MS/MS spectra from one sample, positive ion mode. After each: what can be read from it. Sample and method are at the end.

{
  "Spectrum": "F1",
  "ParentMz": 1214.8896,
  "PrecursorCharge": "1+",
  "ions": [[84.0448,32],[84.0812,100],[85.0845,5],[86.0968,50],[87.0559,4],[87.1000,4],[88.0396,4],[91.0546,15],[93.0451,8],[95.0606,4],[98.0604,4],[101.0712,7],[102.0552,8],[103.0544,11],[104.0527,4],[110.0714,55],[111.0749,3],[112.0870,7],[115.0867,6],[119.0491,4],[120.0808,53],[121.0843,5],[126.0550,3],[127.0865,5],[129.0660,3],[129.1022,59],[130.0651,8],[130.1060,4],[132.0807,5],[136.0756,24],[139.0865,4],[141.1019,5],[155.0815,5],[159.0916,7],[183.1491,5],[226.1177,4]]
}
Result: By mass alone: 159.0916 C10H11N2+, 130.0651 C9H8N+, 120.0808 C8H10N+, 115.0867 C5H11N2O+, 112.0870 C5H10N3+, 110.0714 C5H8N3+, 103.0544 C8H7+, 102.0552 C4H8NO2+, 101.0712 C4H9N2O+, 93.0451 C5H5N2+, 91.0546 C7H7+, 86.0968 C5H12N+, 84.0812 C5H10N+, 84.0448 C4H6NO+. Formula: undetermined. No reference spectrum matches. Elutes at 6.0 min.

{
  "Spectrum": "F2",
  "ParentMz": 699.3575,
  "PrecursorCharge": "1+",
  "ions": [[55.0549,6,"C4H7+"],[56.0502,16,"C3H6N+"],[60.0451,6,"C2H6NO+"],[69.0705,4],[70.0293,4],[70.0657,100,"C4H8N+"],[71.0690,5],[72.0813,26,"C4H10N+"],[74.0605,8,"C3H8NO+"],[83.0608,11,"C4H7N2+"],[84.0448,33,"C4H6NO+"],[84.0812,60,"C5H10N+"],[85.0845,4],[86.0968,45,"C5H12N+"],[87.0556,5,"C3H7N2O+"],[91.0546,9,"C7H7+"],[93.0451,7,"C5H5N2+"],[95.0605,3],[101.0711,4,"C4H9N2O+"],[102.0552,8,"C4H8NO2+"],[103.0544,7,"C8H7+"],[110.0714,43,"C5H8N3+"],[111.0749,3],[112.0869,3],[115.0865,3],[119.0494,3],[120.0808,27,"C8H10N+"],[129.1022,28,"C6H13N2O+"],[130.0649,11,"C9H8N+"],[131.0815,4],[132.0807,6,"C9H10N+"],[136.0756,16,"C8H10NO+"],[143.1177,3],[159.0914,11,"C10H11N2+"],[183.1489,4],[223.1078,3]]
}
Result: Tentative composition C31H51N6O12+. This spectrum alone may not be enough to confirm it. Elutes at 6.1 min.

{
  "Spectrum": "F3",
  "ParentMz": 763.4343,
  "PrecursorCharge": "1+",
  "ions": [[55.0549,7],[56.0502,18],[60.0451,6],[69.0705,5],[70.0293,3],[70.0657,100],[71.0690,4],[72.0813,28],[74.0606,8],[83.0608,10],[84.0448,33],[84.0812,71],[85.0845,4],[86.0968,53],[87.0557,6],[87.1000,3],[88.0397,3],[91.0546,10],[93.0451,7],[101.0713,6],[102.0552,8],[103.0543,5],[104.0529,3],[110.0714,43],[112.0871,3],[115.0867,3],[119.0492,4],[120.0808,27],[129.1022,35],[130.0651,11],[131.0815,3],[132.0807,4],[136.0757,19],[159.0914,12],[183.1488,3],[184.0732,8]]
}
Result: By mass alone: 159.0914 C10H11N2+, 130.0651 C9H8N+, 120.0808 C8H10N+, 110.0714 C5H8N3+, 102.0552 C4H8NO2+, 101.0713 C4H9N2O+, 93.0451 C5H5N2+, 91.0546 C7H7+, 87.0557 C3H7N2O+, 86.0968 C5H12N+, 84.0812 C5H10N+, 84.0448 C4H6NO+, 83.0608 C4H7N2+, 74.0606 C3H8NO+, 72.0813 C4H10N+, 70.0657 C4H8N+, 60.0451 C2H6NO+, 56.0502 C3H6N+, 55.0549 C4H7+. Formula: undetermined. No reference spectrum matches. Elutes at 6.0 min.

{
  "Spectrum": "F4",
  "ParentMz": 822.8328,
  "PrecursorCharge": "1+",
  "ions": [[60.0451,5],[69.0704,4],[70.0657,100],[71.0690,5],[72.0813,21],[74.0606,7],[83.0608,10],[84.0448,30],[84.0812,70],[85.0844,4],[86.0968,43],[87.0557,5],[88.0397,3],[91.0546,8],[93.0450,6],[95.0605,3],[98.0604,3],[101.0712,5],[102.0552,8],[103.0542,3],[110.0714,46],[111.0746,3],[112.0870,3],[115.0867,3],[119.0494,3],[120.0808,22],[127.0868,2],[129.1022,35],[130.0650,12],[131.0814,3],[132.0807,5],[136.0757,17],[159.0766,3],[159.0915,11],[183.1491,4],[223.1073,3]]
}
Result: By mass alone: 159.0915 C10H11N2+, 132.0807 C9H10N+, 130.0650 C9H8N+, 120.0808 C8H10N+, 110.0714 C5H8N3+, 102.0552 C4H8NO2+, 93.0450 C5H5N2+, 91.0546 C7H7+, 86.0968 C5H12N+, 84.0812 C5H10N+, 84.0448 C4H6NO+, 83.0608 C4H7N2+, 74.0606 C3H8NO+, 72.0813 C4H10N+, 70.0657 C4H8N+, 60.0451 C2H6NO+. Formula: undetermined. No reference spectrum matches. Elutes at 6.1 min.

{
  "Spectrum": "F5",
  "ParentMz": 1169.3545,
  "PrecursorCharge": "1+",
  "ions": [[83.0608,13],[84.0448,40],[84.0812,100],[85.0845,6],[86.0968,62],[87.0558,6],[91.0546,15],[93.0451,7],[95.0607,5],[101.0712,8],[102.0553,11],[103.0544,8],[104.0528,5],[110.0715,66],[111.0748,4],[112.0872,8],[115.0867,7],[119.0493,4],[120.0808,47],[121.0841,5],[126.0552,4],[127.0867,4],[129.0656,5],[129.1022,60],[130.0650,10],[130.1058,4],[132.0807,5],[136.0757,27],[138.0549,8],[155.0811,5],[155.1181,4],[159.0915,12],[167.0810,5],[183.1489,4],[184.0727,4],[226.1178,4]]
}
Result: By mass alone: 159.0915 C10H11N2+, 132.0807 C9H10N+, 130.0650 C9H8N+, 120.0808 C8H10N+, 115.0867 C5H11N2O+, 112.0872 C5H10N3+, 110.0715 C5H8N3+, 103.0544 C8H7+, 102.0553 C4H8NO2+, 101.0712 C4H9N2O+, 93.0451 C5H5N2+, 91.0546 C7H7+, 87.0558 C3H7N2O+, 86.0968 C5H12N+, 84.0812 C5H10N+, 84.0448 C4H6NO+, 83.0608 C4H7N2+. Formula: undetermined. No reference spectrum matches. Elutes at 5.9 min.

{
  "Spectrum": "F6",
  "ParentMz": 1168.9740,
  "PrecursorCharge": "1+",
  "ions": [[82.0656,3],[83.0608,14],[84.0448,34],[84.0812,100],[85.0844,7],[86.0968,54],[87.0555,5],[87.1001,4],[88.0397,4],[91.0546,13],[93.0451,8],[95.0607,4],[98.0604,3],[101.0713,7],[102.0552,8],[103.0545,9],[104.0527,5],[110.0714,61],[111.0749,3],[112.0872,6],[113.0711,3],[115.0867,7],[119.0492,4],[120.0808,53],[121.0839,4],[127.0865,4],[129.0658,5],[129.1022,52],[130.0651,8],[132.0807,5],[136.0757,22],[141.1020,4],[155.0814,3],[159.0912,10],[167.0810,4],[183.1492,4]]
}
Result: By mass alone: 159.0912 C10H11N2+, 130.0651 C9H8N+, 120.0808 C8H10N+, 115.0867 C5H11N2O+, 110.0714 C5H8N3+, 103.0545 C8H7+, 102.0552 C4H8NO2+, 101.0713 C4H9N2O+, 93.0451 C5H5N2+, 91.0546 C7H7+, 87.0555 C3H7N2O+, 86.0968 C5H12N+, 84.0812 C5H10N+, 84.0448 C4H6NO+, 83.0608 C4H7N2+. Formula: undetermined. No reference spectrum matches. Elutes at 6.0 min.

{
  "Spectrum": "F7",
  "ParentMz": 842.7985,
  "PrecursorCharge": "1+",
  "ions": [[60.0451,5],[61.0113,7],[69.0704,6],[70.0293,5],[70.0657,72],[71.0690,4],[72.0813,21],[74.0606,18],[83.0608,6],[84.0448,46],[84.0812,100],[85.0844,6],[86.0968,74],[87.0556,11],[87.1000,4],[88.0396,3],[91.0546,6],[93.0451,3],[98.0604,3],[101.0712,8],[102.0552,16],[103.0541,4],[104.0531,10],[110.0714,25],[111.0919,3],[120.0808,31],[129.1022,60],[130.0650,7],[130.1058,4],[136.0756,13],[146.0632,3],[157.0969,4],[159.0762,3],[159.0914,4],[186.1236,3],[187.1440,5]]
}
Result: By mass alone: 130.0650 C9H8N+, 120.0808 C8H10N+, 110.0714 C5H8N3+, 102.0552 C4H8NO2+, 101.0712 C4H9N2O+, 91.0546 C7H7+, 87.0556 C3H7N2O+, 86.0968 C5H12N+, 84.0812 C5H10N+, 84.0448 C4H6NO+, 83.0608 C4H7N2+, 74.0606 C3H8NO+, 72.0813 C4H10N+, 70.0657 C4H8N+, 69.0704 C5H9+, 60.0451 C2H6NO+. Formula: undetermined. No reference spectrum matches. Elutes at 6.1 min.

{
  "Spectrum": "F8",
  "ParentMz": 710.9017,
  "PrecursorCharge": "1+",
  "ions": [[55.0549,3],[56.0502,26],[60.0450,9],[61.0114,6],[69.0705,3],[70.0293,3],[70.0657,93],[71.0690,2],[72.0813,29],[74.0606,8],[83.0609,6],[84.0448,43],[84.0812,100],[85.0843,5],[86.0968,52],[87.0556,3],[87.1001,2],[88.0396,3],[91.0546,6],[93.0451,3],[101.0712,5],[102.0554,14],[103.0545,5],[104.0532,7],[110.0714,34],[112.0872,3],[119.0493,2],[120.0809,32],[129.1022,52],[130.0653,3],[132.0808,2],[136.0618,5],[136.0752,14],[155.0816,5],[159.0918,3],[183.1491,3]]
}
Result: By mass alone: 120.0809 C8H10N+, 110.0714 C5H8N3+, 103.0545 C8H7+, 102.0554 C4H8NO2+, 101.0712 C4H9N2O+, 91.0546 C7H7+, 86.0968 C5H12N+, 84.0812 C5H10N+, 84.0448 C4H6NO+, 83.0609 C4H7N2+, 74.0606 C3H8NO+, 72.0813 C4H10N+, 70.0657 C4H8N+, 60.0450 C2H6NO+, 56.0502 C3H6N+. Formula: undetermined. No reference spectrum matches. Elutes at 6.1 min.

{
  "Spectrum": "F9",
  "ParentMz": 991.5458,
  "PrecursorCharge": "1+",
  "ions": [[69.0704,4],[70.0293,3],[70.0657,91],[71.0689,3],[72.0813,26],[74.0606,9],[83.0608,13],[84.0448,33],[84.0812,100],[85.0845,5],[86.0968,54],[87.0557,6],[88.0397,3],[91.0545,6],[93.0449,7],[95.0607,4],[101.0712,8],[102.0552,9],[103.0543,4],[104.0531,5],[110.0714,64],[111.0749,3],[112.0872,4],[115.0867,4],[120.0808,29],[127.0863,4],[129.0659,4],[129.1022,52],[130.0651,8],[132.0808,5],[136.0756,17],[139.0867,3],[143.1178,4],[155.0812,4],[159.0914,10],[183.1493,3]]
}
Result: By mass alone: 159.0914 C10H11N2+, 130.0651 C9H8N+, 120.0808 C8H10N+, 110.0714 C5H8N3+, 102.0552 C4H8NO2+, 101.0712 C4H9N2O+, 93.0449 C5H5N2+, 91.0545 C7H7+, 87.0557 C3H7N2O+, 86.0968 C5H12N+, 84.0812 C5H10N+, 84.0448 C4H6NO+, 83.0608 C4H7N2+, 74.0606 C3H8NO+, 72.0813 C4H10N+, 70.0657 C4H8N+. Formula: undetermined. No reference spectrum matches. Elutes at 6.1 min.

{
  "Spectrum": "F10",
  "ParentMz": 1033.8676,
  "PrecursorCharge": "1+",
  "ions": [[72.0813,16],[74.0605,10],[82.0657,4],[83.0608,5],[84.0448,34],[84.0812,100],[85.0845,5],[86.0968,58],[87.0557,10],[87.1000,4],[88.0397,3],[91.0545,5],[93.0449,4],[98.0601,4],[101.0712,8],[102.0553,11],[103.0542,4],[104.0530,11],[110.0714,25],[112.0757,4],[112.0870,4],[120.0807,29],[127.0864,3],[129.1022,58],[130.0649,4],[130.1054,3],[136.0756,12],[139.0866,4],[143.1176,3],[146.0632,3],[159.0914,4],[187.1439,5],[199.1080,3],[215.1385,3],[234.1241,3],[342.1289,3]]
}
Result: By mass alone: 120.0807 C8H10N+, 110.0714 C5H8N3+, 102.0553 C4H8NO2+, 101.0712 C4H9N2O+, 87.0557 C3H7N2O+, 86.0968 C5H12N+, 84.0812 C5H10N+, 84.0448 C4H6NO+, 83.0608 C4H7N2+, 74.0605 C3H8NO+, 72.0813 C4H10N+. Formula: undetermined. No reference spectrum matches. Elutes at 6.1 min.

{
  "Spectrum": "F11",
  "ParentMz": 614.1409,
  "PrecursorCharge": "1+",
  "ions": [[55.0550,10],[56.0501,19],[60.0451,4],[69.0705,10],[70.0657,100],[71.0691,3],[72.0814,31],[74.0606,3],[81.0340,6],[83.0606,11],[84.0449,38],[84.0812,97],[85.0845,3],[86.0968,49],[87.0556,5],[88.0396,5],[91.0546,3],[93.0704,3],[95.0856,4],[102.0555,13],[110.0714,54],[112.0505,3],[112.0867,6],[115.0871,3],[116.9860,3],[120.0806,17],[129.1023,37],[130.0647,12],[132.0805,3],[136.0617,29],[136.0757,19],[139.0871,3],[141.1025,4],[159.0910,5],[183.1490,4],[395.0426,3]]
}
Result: By mass alone: 130.0647 C9H8N+, 120.0806 C8H10N+, 112.0867 C5H10N3+, 110.0714 C5H8N3+, 102.0555 C4H8NO2+, 88.0396 C3H6NO2+, 87.0556 C3H7N2O+, 86.0968 C5H12N+, 84.0812 C5H10N+, 84.0449 C4H6NO+, 83.0606 C4H7N2+, 81.0340 C5H5O+, 72.0814 C4H10N+, 70.0657 C4H8N+, 69.0705 C5H9+, 56.0501 C3H6N+, 55.0550 C4H7+. Formula: undetermined. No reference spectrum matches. Elutes at 6.0 min.

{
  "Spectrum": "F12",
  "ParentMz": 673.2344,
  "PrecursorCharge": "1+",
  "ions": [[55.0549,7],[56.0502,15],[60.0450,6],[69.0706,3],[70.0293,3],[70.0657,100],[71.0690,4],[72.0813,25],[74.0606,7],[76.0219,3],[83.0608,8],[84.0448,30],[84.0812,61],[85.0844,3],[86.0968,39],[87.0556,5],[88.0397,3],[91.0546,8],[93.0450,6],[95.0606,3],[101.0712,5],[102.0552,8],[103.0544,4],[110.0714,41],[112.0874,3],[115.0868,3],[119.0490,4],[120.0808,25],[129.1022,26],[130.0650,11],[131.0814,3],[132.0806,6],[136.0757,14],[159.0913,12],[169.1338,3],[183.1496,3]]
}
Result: By mass alone: 159.0913 C10H11N2+, 132.0806 C9H10N+, 130.0650 C9H8N+, 120.0808 C8H10N+, 110.0714 C5H8N3+, 102.0552 C4H8NO2+, 93.0450 C5H5N2+, 91.0546 C7H7+, 86.0968 C5H12N+, 84.0812 C5H10N+, 84.0448 C4H6NO+, 83.0608 C4H7N2+, 74.0606 C3H8NO+, 72.0813 C4H10N+, 70.0657 C4H8N+, 60.0450 C2H6NO+, 56.0502 C3H6N+, 55.0549 C4H7+. Formula: undetermined. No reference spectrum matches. Elutes at 6.1 min.

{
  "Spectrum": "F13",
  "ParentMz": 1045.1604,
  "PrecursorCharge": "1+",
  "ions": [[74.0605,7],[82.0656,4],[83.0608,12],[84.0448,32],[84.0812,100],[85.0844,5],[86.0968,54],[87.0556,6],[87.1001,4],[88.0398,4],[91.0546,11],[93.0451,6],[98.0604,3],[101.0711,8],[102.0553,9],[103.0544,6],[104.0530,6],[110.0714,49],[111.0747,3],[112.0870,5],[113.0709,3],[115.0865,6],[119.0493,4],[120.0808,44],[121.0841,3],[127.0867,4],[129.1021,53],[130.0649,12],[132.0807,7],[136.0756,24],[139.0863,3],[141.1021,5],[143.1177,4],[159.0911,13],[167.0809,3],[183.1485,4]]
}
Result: By mass alone: 132.0807 C9H10N+, 130.0649 C9H8N+, 120.0808 C8H10N+, 115.0865 C5H11N2O+, 112.0870 C5H10N3+, 110.0714 C5H8N3+, 103.0544 C8H7+, 102.0553 C4H8NO2+, 101.0711 C4H9N2O+, 93.0451 C5H5N2+, 91.0546 C7H7+, 87.0556 C3H7N2O+, 86.0968 C5H12N+, 84.0812 C5H10N+, 84.0448 C4H6NO+, 83.0608 C4H7N2+, 74.0605 C3H8NO+. Formula: undetermined. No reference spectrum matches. Elutes at 6.0 min.

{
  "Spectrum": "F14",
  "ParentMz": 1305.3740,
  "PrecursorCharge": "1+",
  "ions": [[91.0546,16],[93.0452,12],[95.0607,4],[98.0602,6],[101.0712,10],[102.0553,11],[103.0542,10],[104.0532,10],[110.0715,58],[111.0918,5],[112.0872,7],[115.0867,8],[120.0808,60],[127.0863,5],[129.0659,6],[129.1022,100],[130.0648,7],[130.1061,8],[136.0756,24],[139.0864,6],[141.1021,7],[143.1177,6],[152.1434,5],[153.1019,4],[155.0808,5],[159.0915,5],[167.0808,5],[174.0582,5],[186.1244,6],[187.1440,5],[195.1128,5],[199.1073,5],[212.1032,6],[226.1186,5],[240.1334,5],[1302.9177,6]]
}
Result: By mass alone: 130.0648 C9H8N+, 129.0659 C5H9N2O2+, 120.0808 C8H10N+, 115.0867 C5H11N2O+, 112.0872 C5H10N3+, 111.0918 C6H11N2+, 110.0715 C5H8N3+, 103.0542 C8H7+, 102.0553 C4H8NO2+, 101.0712 C4H9N2O+, 98.0602 C5H8NO+, 93.0452 C5H5N2+, 91.0546 C7H7+. Formula: undetermined. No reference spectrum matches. Elutes at 6.1 min.

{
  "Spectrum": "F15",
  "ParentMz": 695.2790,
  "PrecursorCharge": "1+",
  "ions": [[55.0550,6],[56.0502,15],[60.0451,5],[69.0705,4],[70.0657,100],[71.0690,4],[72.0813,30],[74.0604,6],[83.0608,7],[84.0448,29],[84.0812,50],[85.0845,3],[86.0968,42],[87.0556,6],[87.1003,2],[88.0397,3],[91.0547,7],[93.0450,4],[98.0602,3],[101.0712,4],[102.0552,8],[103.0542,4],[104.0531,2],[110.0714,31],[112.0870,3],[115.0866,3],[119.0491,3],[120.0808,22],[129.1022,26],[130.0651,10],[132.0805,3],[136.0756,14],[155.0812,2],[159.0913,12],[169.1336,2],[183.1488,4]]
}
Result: By mass alone: 159.0913 C10H11N2+, 130.0651 C9H8N+, 120.0808 C8H10N+, 110.0714 C5H8N3+, 102.0552 C4H8NO2+, 91.0547 C7H7+, 87.0556 C3H7N2O+, 86.0968 C5H12N+, 84.0812 C5H10N+, 84.0448 C4H6NO+, 83.0608 C4H7N2+, 74.0604 C3H8NO+, 72.0813 C4H10N+, 70.0657 C4H8N+, 60.0451 C2H6NO+, 56.0502 C3H6N+, 55.0550 C4H7+. Formula: undetermined. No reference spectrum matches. Elutes at 6.0 min.

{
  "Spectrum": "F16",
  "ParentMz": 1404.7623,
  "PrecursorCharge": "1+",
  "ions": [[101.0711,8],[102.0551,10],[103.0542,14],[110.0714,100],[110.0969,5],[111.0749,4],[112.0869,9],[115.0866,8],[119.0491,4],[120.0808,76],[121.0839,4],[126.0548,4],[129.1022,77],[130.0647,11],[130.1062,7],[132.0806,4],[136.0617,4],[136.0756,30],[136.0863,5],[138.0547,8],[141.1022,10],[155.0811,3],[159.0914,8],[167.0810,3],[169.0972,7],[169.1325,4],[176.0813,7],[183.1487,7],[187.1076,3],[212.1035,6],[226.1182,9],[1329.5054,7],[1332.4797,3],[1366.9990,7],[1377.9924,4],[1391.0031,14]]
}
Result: By mass alone: 159.0914 C10H11N2+, 130.0647 C9H8N+, 120.0808 C8H10N+, 115.0866 C5H11N2O+, 112.0869 C5H10N3+, 110.0969 C7H12N+, 110.0714 C5H8N3+, 103.0542 C8H7+, 102.0551 C4H8NO2+, 101.0711 C4H9N2O+. Formula: undetermined. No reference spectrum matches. Elutes at 6.1 min.

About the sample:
Source: Mus musculus
MS platform: Q Exactive Plus
Study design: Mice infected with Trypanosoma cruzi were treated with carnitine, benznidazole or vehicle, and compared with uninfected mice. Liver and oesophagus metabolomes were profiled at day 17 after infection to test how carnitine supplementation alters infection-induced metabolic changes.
This injection: method: C8 column, positive mode, Q Exactive Plus; strain: C3H/HeJ; time: 17 days after infection; material: liver; treatment: infected, carnitine; health: acute Chagas disease
Project: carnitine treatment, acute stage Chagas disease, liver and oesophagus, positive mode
